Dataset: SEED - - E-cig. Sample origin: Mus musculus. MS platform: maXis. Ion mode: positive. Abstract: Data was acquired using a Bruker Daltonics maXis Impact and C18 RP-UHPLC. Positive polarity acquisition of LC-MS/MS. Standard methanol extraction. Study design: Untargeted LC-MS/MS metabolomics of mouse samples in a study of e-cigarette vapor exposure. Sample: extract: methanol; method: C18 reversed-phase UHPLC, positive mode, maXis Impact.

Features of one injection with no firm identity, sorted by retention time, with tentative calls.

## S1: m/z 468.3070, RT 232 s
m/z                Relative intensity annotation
110.070            0.43               C5H8N3+
111.074            0.05
156.075            1.00               C6H10N3O2+
157.078            0.07
344.175            0.17
345.184            0.04
385.052            0.07
465.196            0.04
468.309            0.30               C24H42N3O6+ (precursor)
Assignment: C24H42N3O6+; most likely C24H41N3O6 as [M+H]+. No structure assigned. Likely class: Carboxylic acids and derivatives. This scan alone may not settle the call. Confidence 0.88.

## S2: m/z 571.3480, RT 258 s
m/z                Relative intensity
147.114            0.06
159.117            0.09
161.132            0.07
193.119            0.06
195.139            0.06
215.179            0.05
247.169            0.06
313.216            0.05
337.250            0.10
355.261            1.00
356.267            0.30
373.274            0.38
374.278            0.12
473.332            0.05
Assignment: Composition C30H51O10+; not identified further. Much of the strong signal is not assigned to this ion.

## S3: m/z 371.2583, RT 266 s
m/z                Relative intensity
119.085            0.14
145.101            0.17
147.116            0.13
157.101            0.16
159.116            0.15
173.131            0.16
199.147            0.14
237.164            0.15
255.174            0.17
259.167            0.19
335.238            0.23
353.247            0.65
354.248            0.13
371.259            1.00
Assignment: Mass differences fit H2O to 353.247. Small ions: 159.116 C12H15+, 157.101 C12H13+, 147.116 C11H15+, 145.101 C11H13+, 119.085 C9H11+.

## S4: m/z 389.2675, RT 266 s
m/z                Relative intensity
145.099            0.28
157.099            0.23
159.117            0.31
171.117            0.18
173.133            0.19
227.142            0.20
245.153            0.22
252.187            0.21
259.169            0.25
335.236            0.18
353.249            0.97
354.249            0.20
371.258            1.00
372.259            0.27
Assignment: Composition C24H37O4+; not identified further. This scan alone may not settle the call.

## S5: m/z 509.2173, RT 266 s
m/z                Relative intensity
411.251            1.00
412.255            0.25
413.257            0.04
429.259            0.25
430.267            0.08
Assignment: Tentative composition C24H38NaO8S+. This ion alone may not settle the call.

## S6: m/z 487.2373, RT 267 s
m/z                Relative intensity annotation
145.100            0.05               C11H13+
159.116            0.07               C12H15+
161.133            0.04
173.131            0.05               C13H17+
229.157            0.05               C16H21O+
245.152            0.05               C16H21O2+
253.195            0.03
259.167            0.05               C17H23O2+
335.235            0.12
353.247            0.39               C21H37O2S+ (C3H2O6 lost)
354.252            0.11
371.258            1.00               C21H39O3S+ (C3O5 lost)
372.261            0.36
373.264            0.05
Assignment: Tentative composition C24H39O8S+. Likely class: Steroids and steroid derivatives. Confidence 0.77.
Ranked candidates for C24H38O8S [M+H]+: 0.22 CC(CCC(=O)O)C1CCC2C3C(OS(=O)(=O)O)CC4CC(=O)CCC4(C)C3CC(O)C12C | 0.03 CC(CCC(=O)O)C1CCC2C3C(O)C=C4CC(OS(=O)(=O)O)CCC4(C)C3CC(O)C12C (in silico) | 0.75 other

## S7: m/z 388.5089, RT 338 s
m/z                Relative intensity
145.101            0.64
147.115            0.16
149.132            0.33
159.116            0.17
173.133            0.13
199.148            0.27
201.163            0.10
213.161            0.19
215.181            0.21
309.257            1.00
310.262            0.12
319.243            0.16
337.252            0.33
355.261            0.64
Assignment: Small ions: 159.116 C12H15+, 149.132 C11H17+, 147.115 C11H15+, 145.101 C11H13+.

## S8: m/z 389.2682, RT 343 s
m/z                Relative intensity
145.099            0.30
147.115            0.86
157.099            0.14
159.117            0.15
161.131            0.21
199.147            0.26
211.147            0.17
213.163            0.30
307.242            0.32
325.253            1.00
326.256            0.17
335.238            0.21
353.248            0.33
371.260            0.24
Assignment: Small ions: 161.131 C12H17+, 159.117 C12H15+, 147.115 C11H15+.

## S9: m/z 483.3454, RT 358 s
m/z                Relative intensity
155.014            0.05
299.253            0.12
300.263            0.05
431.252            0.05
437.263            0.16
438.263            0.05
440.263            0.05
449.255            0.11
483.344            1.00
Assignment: Tentative composition C29H48NaO4+. This ion alone may not settle the call.
